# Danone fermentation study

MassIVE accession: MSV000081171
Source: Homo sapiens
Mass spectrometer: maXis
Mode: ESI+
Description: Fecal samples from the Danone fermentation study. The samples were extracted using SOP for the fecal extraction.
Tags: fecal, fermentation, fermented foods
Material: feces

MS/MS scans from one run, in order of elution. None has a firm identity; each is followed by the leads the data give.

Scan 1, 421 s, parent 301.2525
**LARGE (25-100%)** 81.034 [C5H5O+]	95.049 [C6H7O+]	95.085 [C7H11+]	145.087	205.161	301.253 [C21H33O+ precursor]
**SMALL (0-25%)** 81.068	107.087	109.100	121.065 [C8H9O+ (C13H24 lost)]
Call: Tentative composition C21H33O+. A better scan would help confirm this.

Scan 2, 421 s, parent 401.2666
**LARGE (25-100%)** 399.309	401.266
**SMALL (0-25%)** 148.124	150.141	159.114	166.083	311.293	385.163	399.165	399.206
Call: The ion is C23H38NaO4+. This ion alone may not settle the call.

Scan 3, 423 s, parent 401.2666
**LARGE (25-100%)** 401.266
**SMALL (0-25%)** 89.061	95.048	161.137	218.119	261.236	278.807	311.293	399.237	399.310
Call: The ion is C23H38NaO4+. This ion alone may not settle the call.

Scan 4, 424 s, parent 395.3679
**LARGE (25-100%)** 395.367 [C29H47+ precursor]
**SMALL (0-25%)** 81.069 [C6H9+]	131.085 [C10H11+]	133.101 [C10H13+]	145.102 [C11H13+]	147.117 [C11H15+]	159.117 [C12H15+]	173.132 [C13H17+]	255.213	301.253
Call: Tentative composition C29H47+.
Possible structures (probability): Ikshusterol, CCC(CCC(C)C1CCC2C3C(O)C=C4CC(O)CCC4(C)C3CCC12C)C(C)C as [M+H-2H2O]+ 0.19; Stigmast-4-ene-3,6-diol, CCC(CCC(C)C1CCC2C3CC(O)C4=CC(O)CCC4(C)C3CCC12C)C(C)C as [M+H-2H2O]+ 0.04; CCC(CCC(C)C1CCC2C3C=CC4=CC=CCC4(C)C3CCC12C)C(C)C as [M+H]+ 0.04; none of these 0.73

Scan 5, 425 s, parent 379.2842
**LARGE (25-100%)** 113.060 [C6H9O2+]	301.252 [C21H33O+ (C2H6O3 lost)]	319.264 [C21H35O2+ (C2H4O2 lost)]
**SMALL (0-25%)** 81.033 [C5H5O+]	87.044 [C4H7O2+]	95.049 [C6H7O+]	95.085 [C7H11+]	121.101 [C9H13+]	219.212 [C16H27+ (C7H12O4 lost)]	302.256
Call: [M+H]+ of C23H38O4; a weak lead is Persenone A, CCCCCC=CCC=CCCCCCC=CC(=O)CC(O)COC(C)=O or something close to it.
Possible structures for C23H38O4 [M+H]+ (probability): Persenone A, CCCCCC=CCC=CCCCCCC=CC(=O)CC(O)COC(C)=O 0.52; none of these 0.48

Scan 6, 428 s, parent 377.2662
**LARGE (25-100%)** 113.059 [C6H9O2+]	301.250 [C19H34NaO+ (C2H4O3 lost)]	377.265 [C21H38NaO4+ precursor]
**SMALL (0-25%)** 81.070 [C6H9+]	95.048	95.085 [C7H11+]	121.102 [C9H13+]	145.104	283.245	319.261 [C19H36NaO2+ (C2H2O2 lost)]
Call: Tentative composition C21H38NaO4+. A better scan would help confirm this.

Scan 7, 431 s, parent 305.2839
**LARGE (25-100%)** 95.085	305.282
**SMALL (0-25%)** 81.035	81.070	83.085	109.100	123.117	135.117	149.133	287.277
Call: The ion is C21H37O+.

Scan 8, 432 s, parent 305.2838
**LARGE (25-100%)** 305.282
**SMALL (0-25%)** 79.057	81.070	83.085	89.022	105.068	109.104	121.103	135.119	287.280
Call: The ion is C21H37O+.

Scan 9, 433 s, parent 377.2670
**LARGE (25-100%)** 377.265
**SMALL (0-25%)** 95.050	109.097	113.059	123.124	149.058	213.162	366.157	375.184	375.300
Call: Tentative composition C21H38NaO4+. A better scan would help confirm this.

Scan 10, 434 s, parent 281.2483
**LARGE (25-100%)** 83.086 [C6H11+ (C12H22O2 lost)]	95.086 [C7H11+ (C11H22O2 lost)]	97.100 [C7H13+ (C11H20O2 lost)]	111.116 [C8H15+ (C10H18O2 lost)]	175.146	245.227 [C18H29+ (2 H2O lost)]	263.236 [C18H31O+ (H2O lost)]	281.250 [C18H33O2+ precursor]
**SMALL (0-25%)** 125.131	193.160
Call: The ion is C18H33O2+. A better scan would help confirm this.

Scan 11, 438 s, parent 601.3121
**LARGE (25-100%)** 601.311 [C28H51NaO10P+ precursor]
**SMALL (0-25%)** 179.068 [C8H12NaO3+]	259.033 [C8H13NaO6P+]	315.097 [C12H21NaO6P+]	409.260 [C23H37O6+ (C5H14NaO4P lost)]	409.762	410.259 [C23H39O4P+•]	471.176 [C20H33NaO9P+ (C8H18O lost)]	527.236 [C24H41NaO9P+ (C4H10O lost)]	545.248 [C24H43NaO10P+ (C4H8 lost)]
Call: Ion C28H51NaO10P+, likely [M+Na]+ of C28H51O10P; structure open. A better scan would help confirm this.

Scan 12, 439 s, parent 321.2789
**LARGE (25-100%)** 303.268 [C21H35O+ (H2O lost)]	321.278 [C21H37O2+ precursor]
**SMALL (0-25%)** 81.069 [C6H9+]	83.085 [C6H11+]	87.044 [C4H7O2+]	93.070 [C7H9+]	95.086 [C7H11+]	109.100	113.059 [C6H9O2+]	285.258 [C21H33+ (2 H2O lost)]
Call: A weak lead: FA 21:3, C21H36O2, [M+H]+.

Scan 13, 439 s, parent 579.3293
**LARGE (25-100%)** 180.990 [C4H6O6P+]	235.000 [C7H8O7P+]	262.995 [C8H8O8P+]	449.194 [C20H34O9P+ (C8H18O lost)]	505.256 [C24H42O9P+ (C4H10O lost)]	579.329 [C28H52O10P+ precursor]
**SMALL (0-25%)** 188.995 [C6H6O5P+]	216.989 [C7H6O6P+]	244.985 [C8H6O7P+]	523.266 [C24H44O10P+ (C4H8 lost)]
Call: Tentative composition C28H52O10P+.

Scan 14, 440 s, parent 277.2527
**LARGE (25-100%)** 95.048 [C6H7O+ (C13H26 lost)]	277.252 [C19H33O+ precursor]
**SMALL (0-25%)** 81.072	84.088	95.087	96.049	109.066 [C7H9O+ (C12H24 lost)]	123.080 [C8H11O+ (C11H22 lost)]	151.144	205.075
Call: Ion C19H33O+, likely [M+H]+ of C19H32O; structure open. A better scan would help confirm this.
Possible structures for C19H32O [M+H]+ (probability): 3-tridecylphenol, CCCCCCCCCCCCCc1cccc(O)c1 0.25; 2-[(E)-pentadec-1-enyl]furan, CCCCCCCCCCCCCC=Cc1ccco1 0.04; none of these 0.71

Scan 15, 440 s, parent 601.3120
**LARGE (25-100%)** 601.312 [C28H51NaO10P+ precursor]
**SMALL (0-25%)** 179.067 [C8H12NaO3+]	259.035 [C8H13NaO6P+]	315.097 [C12H21NaO6P+]	316.099	409.259 [C23H37O6+ (C5H14NaO4P lost)]	471.176 [C20H33NaO9P+ (C8H18O lost)]	499.245	527.237 [C24H41NaO9P+ (C4H10O lost)]	545.249 [C24H43NaO10P+ (C4H8 lost)]
Call: Ion C28H51NaO10P+, likely [M+Na]+ of C28H51O10P; structure open.
